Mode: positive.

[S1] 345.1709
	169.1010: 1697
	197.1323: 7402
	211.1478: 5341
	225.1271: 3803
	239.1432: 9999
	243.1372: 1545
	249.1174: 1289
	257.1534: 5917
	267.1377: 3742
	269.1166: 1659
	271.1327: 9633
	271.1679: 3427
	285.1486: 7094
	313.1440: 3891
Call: C20H25O5+; most likely C20H24O5 as [M+H]+. No structure assigned. Confidence 0.72. Retention 2.5 min.
Assigned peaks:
169.1010 C13H13+
197.1323 C15H17+
211.1478 C16H19+
225.1271 C16H17O+
239.1432 C17H19O+
243.1372 C16H19O2+
257.1534 C17H21O2+
267.1377 C18H19O2+
269.1166 C17H17O3+
271.1327 C17H19O3+
271.1679 C18H23O2+
285.1486 C18H21O3+
313.1440 C19H21O4+

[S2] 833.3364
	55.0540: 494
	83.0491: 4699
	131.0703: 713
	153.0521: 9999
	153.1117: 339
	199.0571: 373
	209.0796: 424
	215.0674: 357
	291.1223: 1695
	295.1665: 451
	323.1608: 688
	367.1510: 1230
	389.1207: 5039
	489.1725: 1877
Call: Fragments with one fitting formula: 131.0703 C6H11O3+, 83.0491 C5H7O+. Formula: undetermined. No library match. Retention 2.5 min.

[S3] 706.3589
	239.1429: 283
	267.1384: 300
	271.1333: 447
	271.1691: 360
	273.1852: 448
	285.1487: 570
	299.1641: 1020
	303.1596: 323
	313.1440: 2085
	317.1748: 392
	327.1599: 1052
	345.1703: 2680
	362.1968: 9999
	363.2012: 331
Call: Best ion formula, uncertain: C40H52NO10+. This ion alone may not settle the call. Confidence 0.77. Retention 2.5 min.
Assigned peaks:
271.1333 C17H19O3+
273.1852 C18H25O2+
285.1487 C18H21O3+
299.1641 C19H23O3+
313.1440 C19H21O4+
327.1599 C23H21NO+•
345.1703 C20H25O5+
362.1968 C20H28NO5+

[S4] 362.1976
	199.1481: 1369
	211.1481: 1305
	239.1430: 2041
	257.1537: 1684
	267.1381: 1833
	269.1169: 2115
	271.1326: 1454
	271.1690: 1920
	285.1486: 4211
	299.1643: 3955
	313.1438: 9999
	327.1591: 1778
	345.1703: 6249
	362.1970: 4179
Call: Likely calcium adduct ion: CaC16H34O6+. Confidence 0.81. Retention 2.5 min.

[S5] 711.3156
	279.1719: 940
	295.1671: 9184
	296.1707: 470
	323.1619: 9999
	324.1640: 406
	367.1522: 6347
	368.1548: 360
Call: Best ion formula, uncertain: C40H48NaO10+. Confidence 0.57. Retention 2.5 min.
Assigned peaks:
279.1719 C18H24NaO+
295.1671 C18H24NaO2+
323.1619 C19H24NaO3+

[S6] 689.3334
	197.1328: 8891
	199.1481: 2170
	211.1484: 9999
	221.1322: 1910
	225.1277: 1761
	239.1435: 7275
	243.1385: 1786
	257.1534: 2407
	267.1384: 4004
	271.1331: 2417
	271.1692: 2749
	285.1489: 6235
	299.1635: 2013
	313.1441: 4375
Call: Best ion formula, uncertain: C40H49O10+. This ion alone may not settle the call. Confidence 0.70. Retention 2.5 min.
Assigned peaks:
197.1328 C15H17+
199.1481 C15H19+
211.1484 C16H19+
221.1322 C17H17+
225.1277 C16H17O+
239.1435 C17H19O+
243.1385 C16H19O2+
257.1534 C17H21O2+
267.1384 C18H19O2+
271.1331 C17H19O3+
271.1692 C18H23O2+
285.1489 C18H21O3+
299.1635 C19H23O3+
313.1441 C19H21O4+

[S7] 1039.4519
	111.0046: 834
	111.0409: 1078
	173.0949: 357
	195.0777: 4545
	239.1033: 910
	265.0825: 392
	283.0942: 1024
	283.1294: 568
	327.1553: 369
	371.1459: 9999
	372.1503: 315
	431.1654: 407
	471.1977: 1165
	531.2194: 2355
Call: Best ion formula, uncertain: C52H72NaO20+. Confidence 0.54. Retention 2.6 min.
Assigned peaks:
111.0046 C3H4NaO3+
111.0409 C4H8NaO2+
195.0777 C12H12NaO+
239.1033 C14H16NaO2+
283.0942 C15H16NaO4+
283.1294 C16H20NaO3+
371.1459 C19H24NaO6+
431.1654 C21H28NaO8+
471.1977 C24H32NaO8+
Candidates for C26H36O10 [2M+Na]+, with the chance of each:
0.24 Nortrilobolide, CC=C(C)C(=O)OC1CC2C(=C1C)C1OC(=O)C(C)(O)C1(O)C(OC(=O)CCC)CC2(C)OC(C)=O
0.76 other

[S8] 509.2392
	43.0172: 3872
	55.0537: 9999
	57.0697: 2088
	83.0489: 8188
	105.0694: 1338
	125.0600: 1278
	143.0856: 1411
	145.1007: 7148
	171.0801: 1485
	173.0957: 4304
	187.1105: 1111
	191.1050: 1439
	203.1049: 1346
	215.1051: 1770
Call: [M+H]+ of C26H36O10; best candidate, uncertain: Nortrilobolide, CC=C(C)C(=O)OC1CC2C(=C1C)C1OC(=O)C(C)(O)C1(O)C(OC(=O)CCC)CC2(C)OC(C)=O. Confidence 0.60. Retention 2.6 min.
Assigned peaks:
43.0172 C2H3O+
55.0537 C4H7+
57.0697 C4H9+
83.0489 C5H7O+
105.0694 C8H9+
125.0600 C7H9O2+
143.0856 C11H11+
145.1007 C11H13+
171.0801 C12H11O+
173.0957 C12H13O+
187.1105 C13H15O+
Candidates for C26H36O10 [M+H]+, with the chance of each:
0.60 Nortrilobolide, CC=C(C)C(=O)OC1CC2C(=C1C)C1OC(=O)C(C)(O)C1(O)C(OC(=O)CCC)CC2(C)OC(C)=O
0.40 other

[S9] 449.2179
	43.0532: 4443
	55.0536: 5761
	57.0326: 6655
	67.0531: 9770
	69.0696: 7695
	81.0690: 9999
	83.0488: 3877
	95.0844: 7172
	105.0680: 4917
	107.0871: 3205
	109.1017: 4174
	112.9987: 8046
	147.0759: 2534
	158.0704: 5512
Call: C24H33O8+; most likely C24H32O8 as [M+H]+. No structure assigned. Confidence 0.72. Retention 2.6 min.
Assigned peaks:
43.0532 C3H7+
55.0536 C4H7+
57.0326 C3H5O+
69.0696 C5H9+
81.0690 C6H9+
83.0488 C5H7O+
95.0844 C7H11+
109.1017 C8H13+

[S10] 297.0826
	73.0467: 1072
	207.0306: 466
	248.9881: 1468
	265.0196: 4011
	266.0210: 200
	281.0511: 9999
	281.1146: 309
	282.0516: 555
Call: Reads as siloxane background ion. Confidence 0.95. Retention 2.6 min.

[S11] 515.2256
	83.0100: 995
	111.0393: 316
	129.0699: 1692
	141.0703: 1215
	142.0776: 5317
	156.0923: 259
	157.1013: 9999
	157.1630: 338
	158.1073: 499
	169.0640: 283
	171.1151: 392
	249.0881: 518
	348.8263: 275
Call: C26H36NaO9+; most likely C26H36O9 as [M+Na]+. No structure assigned. This ion alone may not settle the call. Confidence 0.76. Retention 2.7 min.
Assigned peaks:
83.0100 C2H4NaO2+
129.0699 C10H9+
141.0703 C11H9+
142.0776 C11H10+•
157.1013 C12H13+
249.0881 C15H14NaO2+

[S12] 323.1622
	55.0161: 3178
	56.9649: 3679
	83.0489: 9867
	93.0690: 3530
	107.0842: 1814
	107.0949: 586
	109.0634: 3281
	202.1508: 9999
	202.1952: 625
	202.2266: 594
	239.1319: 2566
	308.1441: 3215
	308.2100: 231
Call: Best ion formula, uncertain: C19H24NaO3+. This scan alone may not settle the call. Retention 2.7 min.

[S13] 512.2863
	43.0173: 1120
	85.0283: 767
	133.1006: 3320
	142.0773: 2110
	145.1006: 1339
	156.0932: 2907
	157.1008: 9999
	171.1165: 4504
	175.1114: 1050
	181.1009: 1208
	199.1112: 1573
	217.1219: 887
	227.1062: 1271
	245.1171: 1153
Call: C26H42NO9+; most likely C26H38O9 as [M+NH4]+. No structure assigned. Confidence 0.78. Retention 2.7 min.
Assigned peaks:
43.0173 C2H3O+
85.0283 C4H5O2+
133.1006 C10H13+
142.0773 C11H10+•
145.1006 C11H13+
156.0932 C12H12+•
157.1008 C12H13+
171.1165 C13H15+
175.1114 C12H15O+
181.1009 C14H13+
199.1112 C14H15O+
217.1219 C14H17O2+
227.1062 C15H15O2+
245.1171 C15H17O3+

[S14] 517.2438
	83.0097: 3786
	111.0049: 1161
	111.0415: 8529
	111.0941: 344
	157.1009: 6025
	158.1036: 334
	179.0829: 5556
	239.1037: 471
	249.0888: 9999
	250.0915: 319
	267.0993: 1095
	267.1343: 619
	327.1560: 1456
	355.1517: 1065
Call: Best ion formula, uncertain: C28H37O9+. This scan alone may not settle the call. Retention 2.8 min.

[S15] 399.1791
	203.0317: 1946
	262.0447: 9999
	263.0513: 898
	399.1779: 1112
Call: Best ion formula, uncertain: C21H28NaO6+. Confidence 0.51. Retention 2.8 min.
Assigned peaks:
203.0317 C9H8NaO4+
262.0447 C11H11NaO6+•
263.0513 C11H12NaO6+
399.1779 C21H28NaO6+ (precursor)

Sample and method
Species: Thapsia garganica
Preparation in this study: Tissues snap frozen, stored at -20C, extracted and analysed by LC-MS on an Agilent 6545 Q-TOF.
Dataset: Thapsia Chemical Defense
Keywords: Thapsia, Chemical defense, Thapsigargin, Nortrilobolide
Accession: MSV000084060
